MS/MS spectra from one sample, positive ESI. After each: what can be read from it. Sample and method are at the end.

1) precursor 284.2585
58.0654	26	C3H8N+
60.0446	25	C2H6NO+
67.0543	17	C5H7+
69.0700	38	C5H9+
81.0699	33	C6H9+
83.0855	23	C6H11+
95.0855	42	C7H11+
107.0855	22	C8H11+
109.1012	30	C8H13+
119.0492	32
120.0525	45
266.2475	29	C17H32NO+ (H2O lost)
266.2839	100
284.2579	94	precursor
-> Ion formula probably C17H34NO2+. Confidence 0.78. Retention time: 8.3 min.

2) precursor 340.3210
55.0545	8	C4H7+
56.0497	7	C3H6N+
67.0543	18	C5H7+
69.0700	9	C5H9+
74.0600	37	C3H8NO+
81.0699	29	C6H9+
83.0855	8	C6H11+
93.0699	8	C7H9+
95.0855	29	C7H11+
109.1012	14	C8H13+
304.2993	13	C21H38N+ (2 H2O lost)
305.2834	7	C21H37O+ (H2O + NH3 lost)
322.3098	100	C21H40NO+ (H2O lost)
340.3204	7	precursor
-> A weak lead: SPB 21:2;O2, C21H41NO2, [M+H]+. Confidence 0.54. Retention time: 10.0 min.

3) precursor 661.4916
60.0446	2
69.0699	3
81.0699	4
84.0444	3
95.0855	4
109.1012	3
262.2525	4
280.2630	3
304.2630	9	C20H34NO+
308.2579	5	C19H34NO2+
322.2734	31	C20H36NO2+
502.4616	16	C33H60NO2+
520.4722	100	C33H62NO3+
-> Probably PE-Cer 33:2;O3, C35H69N2O7P, as [M+H]+. Confidence 0.75. Retention time: 14.0 min.

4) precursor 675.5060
60.0446	3
67.0543	3
81.0698	4
84.0443	2
95.0855	4	C7H11+
262.2524	5	C18H32N+
280.2629	4	C18H34NO+
304.2628	11	C20H34NO+
322.2733	37	C20H36NO2+
516.4772	16	C34H62NO2+
534.4877	100	C34H64NO3+
-> A weak lead: PE-Cer 34:2;O3, C36H71N2O7P, [M+H]+. Confidence 0.57. Retention time: 14.6 min.

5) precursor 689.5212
60.0445	5	C2H6NO+
67.0543	4
69.0699	2
81.0698	6	C6H9+
84.0443	4
93.0698	2
95.0854	5	C7H11+
109.1011	2
262.2523	6	C18H32N+
280.2628	6	C18H34NO+
304.2627	14	C20H34NO+
322.2731	47	C20H36NO2+
530.4927	16	C35H64NO2+
548.5030	100	C35H66NO3+
-> Probably PE-Cer 35:2;O3, C37H73N2O7P, as [M+H]+. Confidence 0.84. Retention time: 15.0 min.

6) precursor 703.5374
81.0699	2
95.0855	3
105.0699	4	C8H9+
117.0698	2
131.0855	4
318.2786	4	C21H36NO+
336.2890	4
356.3021	3
384.3253	6	C26H42NO+
385.3287	15
386.3320	11
544.5089	8	C36H66NO2+
548.5037	7	C35H66NO3+
562.5183	100	C36H68NO3+
-> Probably PE-Cer 36:2;O3, C38H75N2O7P, as [M+H]+. Confidence 0.76. Retention time: 15.0 min.

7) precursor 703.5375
60.0445	3
81.0699	5	C6H9+
84.0444	3
95.0855	4	C7H11+
276.2680	3
318.2785	6	C21H36NO+
332.2941	4
336.2890	22	C21H38NO2+
350.3046	13	C22H40NO2+
384.3253	5	C26H42NO+
385.3287	10
386.3321	7
544.5088	16	C36H66NO2+
562.5183	100	C36H68NO3+
-> C38H76N2O7P+; most likely C38H75N2O7P as [M+H]+. No structure assigned. Confidence 0.88. Retention time: 15.6 min.

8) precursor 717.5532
60.0446	3
67.0543	3
81.0699	4
84.0444	2
95.0855	4
105.0699	3
290.2837	4
308.2942	4	C20H38NO+
332.2942	11	C22H38NO+
350.3047	38	C22H40NO2+
384.3253	3
558.5235	16	C37H68NO2+
576.5341	100	C37H70NO3+
-> A weak lead: PE-Cer 37:2;O3, C39H77N2O7P, [M+H]+. Confidence 0.54. Retention time: 16.0 min.

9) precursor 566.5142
60.0446	43	C2H6NO+
67.0543	20	C5H7+
69.0700	14	C5H9+
81.0699	34	C6H9+
83.0855	17	C6H11+
95.0855	29	C7H11+
109.1012	14	C8H13+
121.1012	13	C9H13+
262.2525	69	C18H32N+
268.2631	24	C17H34NO+
280.2630	100	C18H34NO+
322.2735	19	C20H36NO2+
530.4932	42	C35H64NO2+ (2 H2O lost)
548.5038	68	C35H66NO3+ (H2O lost)
-> Probably Cer 35:2;O3, C35H67NO4, as [M+H]+. Confidence 0.84. Retention time: 17.2 min.

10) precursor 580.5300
60.0446	34	C2H6NO+
67.0543	18	C5H7+
69.0699	13	C5H9+
81.0699	31	C6H9+
83.0855	14	C6H11+
93.0699	13	C7H9+
95.0855	33	C7H11+
97.1012	14	C7H13+
268.2631	21	C17H34NO+
276.2681	85	C19H34N+
294.2786	100	C19H36NO+
336.2891	15	C21H38NO2+
544.5089	38	C36H66NO2+ (2 H2O lost)
562.5187	77	C36H68NO3+ (H2O lost)
-> A weak lead: Cer 36:2;O3, C36H69NO4, [M+H]+. Confidence 0.66. Retention time: 17.5 min.

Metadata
Species: Bacteroides thetaiotaomicron
Method: positive mode, targeted PRM
Strain: VPI-5482
Genotype: wild type
Treatment: alkyne palmitic acid
Study: Labeled B. thetaiotaomicron sphingolipids and host systems
Keywords: Metabolomics, Microbiome
